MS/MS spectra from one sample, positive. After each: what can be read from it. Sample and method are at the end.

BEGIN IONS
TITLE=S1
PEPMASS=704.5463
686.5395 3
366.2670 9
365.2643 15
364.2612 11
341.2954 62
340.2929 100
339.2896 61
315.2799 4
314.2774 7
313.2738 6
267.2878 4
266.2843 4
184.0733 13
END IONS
Tentative composition C39H77NO7P+. Class: Glycerophospholipids. The selected precursor is its M+2 isotope peak. Retention 57.6 min.

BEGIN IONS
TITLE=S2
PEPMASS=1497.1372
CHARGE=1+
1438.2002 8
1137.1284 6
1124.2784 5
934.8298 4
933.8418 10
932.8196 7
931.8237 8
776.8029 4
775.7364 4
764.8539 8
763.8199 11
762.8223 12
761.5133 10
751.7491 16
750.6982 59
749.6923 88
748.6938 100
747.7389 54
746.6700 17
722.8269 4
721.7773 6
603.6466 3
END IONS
Tentative composition C82H164NO17P2+. A better scan would help confirm this. Much of the strong signal is not assigned to this ion. Retention 57.4 min.

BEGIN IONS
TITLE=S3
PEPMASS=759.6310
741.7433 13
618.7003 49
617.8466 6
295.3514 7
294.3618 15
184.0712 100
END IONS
Tentative composition C43H88N2O6P+. A better scan would help confirm this. Much of the strong signal is not assigned to this ion. Retention 57.8 min.

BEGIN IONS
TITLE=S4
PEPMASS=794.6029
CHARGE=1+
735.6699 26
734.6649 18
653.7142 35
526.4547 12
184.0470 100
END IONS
Tentative composition C46H85NO7P+. A better scan would help confirm this. Retention 57.5 min.

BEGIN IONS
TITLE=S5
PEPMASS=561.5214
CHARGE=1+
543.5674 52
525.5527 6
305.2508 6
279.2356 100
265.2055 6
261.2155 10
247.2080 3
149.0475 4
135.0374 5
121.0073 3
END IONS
Tentative composition C37H69O3+. A better scan would help confirm this. Much of the strong signal is not assigned to this ion. Retention 57.6 min.

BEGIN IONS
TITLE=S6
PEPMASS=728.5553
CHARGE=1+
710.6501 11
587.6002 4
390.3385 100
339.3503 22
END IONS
Tentative composition C41H79NO7P+. A better scan would help confirm this. Retention 57.8 min.

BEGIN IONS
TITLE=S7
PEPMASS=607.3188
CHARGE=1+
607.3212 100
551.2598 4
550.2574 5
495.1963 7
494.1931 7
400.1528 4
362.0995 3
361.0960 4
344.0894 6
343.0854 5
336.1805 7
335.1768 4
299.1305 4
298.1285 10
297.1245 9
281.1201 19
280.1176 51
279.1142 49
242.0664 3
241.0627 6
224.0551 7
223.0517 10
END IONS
Tentative composition C33H51O6P2+. The selected precursor is its M+2 isotope peak. Retention 57.8 min.

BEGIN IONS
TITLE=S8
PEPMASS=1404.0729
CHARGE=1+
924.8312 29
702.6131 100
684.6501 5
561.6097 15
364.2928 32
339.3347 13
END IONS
Tentative composition C78H153N2O14P2+. Another ion of the same compound would help confirm this. Much of the strong signal is not assigned to this ion. Retention 57.6 min.

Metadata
Species: Homo sapiens
MS platform: LTQ Orbitrap Velos
Preparation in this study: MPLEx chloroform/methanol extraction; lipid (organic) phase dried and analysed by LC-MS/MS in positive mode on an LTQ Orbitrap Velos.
Method: lipidomics, positive mode
Material: Calu-3 2B4 cells
Treatment: mock infection
Time: 3 hours
Dataset: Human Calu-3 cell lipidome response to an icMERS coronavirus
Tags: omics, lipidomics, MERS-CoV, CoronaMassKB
